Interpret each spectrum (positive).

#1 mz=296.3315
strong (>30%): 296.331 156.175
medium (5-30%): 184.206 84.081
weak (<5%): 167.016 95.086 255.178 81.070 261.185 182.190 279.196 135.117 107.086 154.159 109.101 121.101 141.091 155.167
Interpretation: Likely formula C20H42N ([M]+, ion C20H42N+). Retention 600 s.
Peaks: m/z 81.070 C6H9+; m/z 84.081 C5H10N+; m/z 95.086 C7H11+; m/z 109.101 C8H13+ (C12H29N lost); m/z 154.159 C10H20N+ (C10H22 lost); m/z 156.175 C10H22N+ (C10H20 lost); m/z 182.190 C12H24N+ (C8H18 lost); m/z 184.206 C12H26N+ (C8H16 lost); m/z 296.331 C20H42N+ (precursor)

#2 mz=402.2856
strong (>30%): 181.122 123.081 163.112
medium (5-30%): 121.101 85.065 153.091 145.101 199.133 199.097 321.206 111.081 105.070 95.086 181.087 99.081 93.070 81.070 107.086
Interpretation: Likely formula C21H36O6 ([M+NH4]+, ion C21H40NO6+). Retention 595 s.
Peaks: m/z 81.070 C6H9+; m/z 85.065 C5H9O+; m/z 93.070 C7H9+; m/z 95.086 C7H11+; m/z 99.081 C6H11O+; m/z 105.070 C8H9+; m/z 107.086 C8H11+; m/z 111.081 C7H11O+; m/z 145.101 C11H13+; m/z 153.091 C9H13O2+; m/z 163.112 C11H15O+; m/z 181.122 C11H17O2+; m/z 199.097 C10H15O4+; m/z 199.133 C11H19O3+; m/z 321.206 C19H29O4+ (C2H11NO2 lost)

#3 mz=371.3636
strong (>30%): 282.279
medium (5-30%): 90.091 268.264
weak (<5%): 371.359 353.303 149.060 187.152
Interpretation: [M]+ of C22H47N2O2; a weak lead is CCCCCCCCCCCCCCC(=O)NCCC[N+](C)(C)CCO or something close to it. Retention 593 s.
Peaks: m/z 90.091 C4H12NO+; m/z 268.264 C17H34NO+ (C5H13NO lost); m/z 282.279 C18H36NO+ (C4H11NO lost); m/z 371.359 C22H47N2O2+ (precursor)
Ranked candidates for C22H47N2O2 [M]+: CCCCCCCCCCCCCCC(=O)NCCC[N+](C)(C)CCO (0.17); CCCCCCCCCCCCCCCC(=O)NCC[N+](C)(C)CCO (in silico) (0.03); something else (0.80)

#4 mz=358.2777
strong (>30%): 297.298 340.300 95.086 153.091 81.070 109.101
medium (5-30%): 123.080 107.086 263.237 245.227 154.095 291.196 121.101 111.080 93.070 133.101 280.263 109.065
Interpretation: Low-mass fragments fit 153.091 C9H13O2+, 133.101 C10H13+, 111.080 C7H11O+, 109.101 C8H13+, 109.065 C7H9O+, 107.086 C8H11+, 95.086 C7H11+, 93.070 C7H9+, 81.070 C6H9+. Formula: undetermined. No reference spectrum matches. Retention 596 s.

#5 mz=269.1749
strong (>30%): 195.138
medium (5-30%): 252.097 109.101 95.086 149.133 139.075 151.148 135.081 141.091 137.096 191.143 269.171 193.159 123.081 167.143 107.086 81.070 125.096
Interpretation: Likely formula C15H24O4 ([M+H]+, ion C15H25O4+). Retention 593 s.
Peaks: m/z 81.070 C6H9+ (C9H16O4 lost); m/z 95.086 C7H11+ (C8H14O4 lost); m/z 107.086 C8H11+ (C7H14O4 lost); m/z 109.101 C8H13+ (C7H12O4 lost); m/z 125.096 C8H13O+ (C7H12O3 lost); m/z 135.081 C9H11O+ (C6H14O3 lost); m/z 137.096 C9H13O+ (C6H12O3 lost); m/z 139.075 C8H11O2+ (C7H14O2 lost); m/z 141.091 C8H13O2+ (C7H12O2 lost); m/z 149.133 C11H17+ (C4H8O4 lost); m/z 151.148 C11H19+ (C4H6O4 lost); m/z 167.143 C11H19O+ (C4H6O3 lost); m/z 191.143 C13H19O+ (C2H6O3 lost); m/z 193.159 C13H21O+ (C2H4O3 lost); m/z 195.138 C12H19O2+ (C3H6O2 lost)

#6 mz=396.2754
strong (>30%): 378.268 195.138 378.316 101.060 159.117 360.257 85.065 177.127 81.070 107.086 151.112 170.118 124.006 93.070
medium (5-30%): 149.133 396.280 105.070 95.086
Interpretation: Tentative composition C22H38NO5+. Retention 600 s.
Peaks: m/z 81.070 C6H9+; m/z 85.065 C5H9O+; m/z 93.070 C7H9+; m/z 95.086 C7H11+; m/z 101.060 C5H9O2+; m/z 105.070 C8H9+; m/z 107.086 C8H11+; m/z 149.133 C11H17+; m/z 151.112 C10H15O+; m/z 159.117 C12H15+; m/z 170.118 C9H16NO2+; m/z 177.127 C12H17O+; m/z 195.138 C12H19O2+

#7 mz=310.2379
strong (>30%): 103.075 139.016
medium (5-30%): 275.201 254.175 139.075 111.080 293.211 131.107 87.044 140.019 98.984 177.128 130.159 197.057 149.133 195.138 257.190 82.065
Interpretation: Likely formula C18H31NO3 ([M+H]+, ion C18H32NO3+). Retention 600 s.
Peaks: m/z 82.065 C5H8N+; m/z 87.044 C4H7O2+; m/z 103.075 C5H11O2+; m/z 111.080 C7H11O+ (C11H21NO2 lost); m/z 130.159 C8H20N+ (C10H12O3 lost); m/z 131.107 C7H15O2+ (C11H17NO lost); m/z 139.075 C8H11O2+ (C10H21NO lost); m/z 149.133 C11H17+ (C7H15NO3 lost); m/z 177.128 C12H17O+ (C6H15NO2 lost); m/z 195.138 C12H19O2+ (C6H13NO lost); m/z 254.175 C14H24NO3+ (C4H8 lost); m/z 257.190 C18H25O+ (2 H2O + NH3 lost); m/z 275.201 C18H27O2+ (H2O + NH3 lost); m/z 293.211 C18H29O3+ (NH3 lost)

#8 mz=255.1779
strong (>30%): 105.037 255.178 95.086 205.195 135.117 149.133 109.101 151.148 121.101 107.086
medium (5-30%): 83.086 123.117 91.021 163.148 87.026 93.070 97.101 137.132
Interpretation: Tentative composition C15H27OS+. Retention 594 s.
Peaks: m/z 83.086 C6H11+ (C9H16OS lost); m/z 87.026 C4H7S+ (C11H20O lost); m/z 91.021 C3H7OS+ (C12H20 lost); m/z 93.070 C7H9+ (C8H18OS lost); m/z 95.086 C7H11+ (C8H16OS lost); m/z 97.101 C7H13+ (C8H14OS lost); m/z 105.037 C4H9OS+ (C11H18 lost); m/z 107.086 C8H11+ (C7H16OS lost); m/z 109.101 C8H13+ (C7H14OS lost); m/z 123.117 C9H15+ (C6H12OS lost); m/z 135.117 C10H15+ (C5H12OS lost); m/z 137.132 C10H17+ (C5H10OS lost); m/z 149.133 C11H17+ (C4H10OS lost); m/z 151.148 C11H19+ (C4H8OS lost); m/z 163.148 C12H19+ (C3H8OS lost); m/z 205.195 C15H25+ (H2OS lost); m/z 255.178 C15H27OS+ (precursor)

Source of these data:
Source given for the study: environmental samples
Mass spectrometer: Q Exactive
Study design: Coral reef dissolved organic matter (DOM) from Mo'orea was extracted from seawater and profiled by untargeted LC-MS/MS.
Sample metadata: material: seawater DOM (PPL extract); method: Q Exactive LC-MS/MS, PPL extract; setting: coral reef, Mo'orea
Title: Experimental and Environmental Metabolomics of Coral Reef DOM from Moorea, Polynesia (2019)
